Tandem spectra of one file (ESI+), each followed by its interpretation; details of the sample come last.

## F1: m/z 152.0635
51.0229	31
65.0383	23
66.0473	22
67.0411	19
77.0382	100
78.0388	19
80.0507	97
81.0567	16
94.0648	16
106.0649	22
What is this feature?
Unassigned. Elutes at 0.4 min.

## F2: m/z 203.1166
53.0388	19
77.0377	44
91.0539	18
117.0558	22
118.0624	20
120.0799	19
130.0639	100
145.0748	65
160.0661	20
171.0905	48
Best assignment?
Assigned ions: 171.0905 C11H11N2+, 145.0748 C9H9N2+, 130.0639 C9H8N+. Likely formula C12H14N2O ([M+H]+, ion C12H15N2O+). (p = 0.80). Elutes at 0.7 min.

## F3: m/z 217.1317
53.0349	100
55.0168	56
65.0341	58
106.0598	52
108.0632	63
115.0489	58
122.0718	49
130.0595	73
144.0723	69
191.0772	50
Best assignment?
Tentative composition C11H18N2NaO+. Another ion of the same compound would help confirm this. Much of the strong signal is not assigned to this ion. Elutes at 1.1 min.

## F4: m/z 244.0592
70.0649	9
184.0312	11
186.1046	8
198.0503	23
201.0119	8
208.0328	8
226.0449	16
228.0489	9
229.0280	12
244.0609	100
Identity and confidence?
Tentative composition C13H10NO4+. A better scan would help confirm this. Elutes at 1.6 min.

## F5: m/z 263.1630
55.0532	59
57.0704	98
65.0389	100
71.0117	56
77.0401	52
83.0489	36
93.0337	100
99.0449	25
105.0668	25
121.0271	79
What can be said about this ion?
Fragments: 93.0337 C6H5O+, 65.0389 C5H5+, 57.0704 C4H9+. Likely formula C16H22O3 ([M+H]+, ion C16H23O3+). (p = 0.85). Elutes at 1.7 min.
Candidates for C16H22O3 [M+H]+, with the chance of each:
- Homosalate, CC1CC(OC(=O)c2ccccc2O)CC(C)(C)C1 (0.25)
- 3-(oxolan-2-yl)-1-(4-propoxyphenyl)propan-1-one, CCCOc1ccc(C(=O)CCC2CCCO2)cc1 (0.04)
- other (0.71)

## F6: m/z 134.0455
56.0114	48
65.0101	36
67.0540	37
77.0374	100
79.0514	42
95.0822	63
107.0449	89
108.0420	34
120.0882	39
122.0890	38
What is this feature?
Tentative composition C5H4N5+. A better scan would help confirm this. Much of the strong signal is not assigned to this ion. Elutes at 1.8 min.

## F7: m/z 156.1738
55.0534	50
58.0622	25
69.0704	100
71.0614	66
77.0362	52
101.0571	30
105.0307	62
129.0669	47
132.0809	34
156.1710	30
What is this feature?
Fragment formulas: 69.0704 C5H9+, 55.0534 C4H7+. Composition C10H22N+; not identified further. Much of the strong signal is not assigned to this ion. Elutes at 1.9 min.

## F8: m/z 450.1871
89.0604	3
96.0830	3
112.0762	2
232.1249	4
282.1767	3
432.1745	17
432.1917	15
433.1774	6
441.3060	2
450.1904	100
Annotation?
Neutral losses: H2O to 432.1745. Small ions: 89.0604 C4H9O2+. Elutes at 2.3 min.

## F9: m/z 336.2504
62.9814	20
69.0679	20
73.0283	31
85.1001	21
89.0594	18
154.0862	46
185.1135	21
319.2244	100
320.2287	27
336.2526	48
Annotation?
Peaks explained: 319.2244 C20H31O3+, 154.0862 C8H12NO2+, 85.1001 C6H13+, 73.0283 C3H5O2+. Tentative composition C20H34NO3+. (p = 0.59). Elutes at 2.3 min.

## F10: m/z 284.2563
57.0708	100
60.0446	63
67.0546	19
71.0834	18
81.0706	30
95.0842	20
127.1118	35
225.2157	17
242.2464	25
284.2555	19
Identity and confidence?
Main product ions: 242.2464 C15H32NO+, 127.1118 C8H15O+, 95.0842 C7H11+, 81.0706 C6H9+, 60.0446 C2H6NO+, 57.0708 C4H9+. Likely formula C17H33NO2 ([M+H]+, ion C17H34NO2+). (p = 0.70). Elutes at 2.4 min.

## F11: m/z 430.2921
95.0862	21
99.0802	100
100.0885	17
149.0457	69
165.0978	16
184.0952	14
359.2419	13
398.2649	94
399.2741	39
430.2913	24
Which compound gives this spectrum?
Tentative composition C26H40NO4+. A better scan would help confirm this. (p = 0.69). Elutes at 2.9 min.

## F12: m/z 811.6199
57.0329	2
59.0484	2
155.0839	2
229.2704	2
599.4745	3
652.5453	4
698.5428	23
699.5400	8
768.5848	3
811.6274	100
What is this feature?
Small ions: 59.0484 C3H7O+, 57.0329 C3H5O+. Elutes at 3.6 min.

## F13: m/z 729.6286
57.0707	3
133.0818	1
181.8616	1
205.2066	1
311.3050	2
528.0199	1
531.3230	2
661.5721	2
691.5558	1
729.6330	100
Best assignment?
Small ions: 57.0707 C4H9+. Elutes at 3.7 min.

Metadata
Sample origin: Antarctic bacteria
MS platform: Agilent QTOF
Medium: YES
Treatment: untreated control
Title: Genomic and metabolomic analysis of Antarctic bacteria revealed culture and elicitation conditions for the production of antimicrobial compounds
Keywords: Metabolome, Antarctic, Bacteria
MassIVE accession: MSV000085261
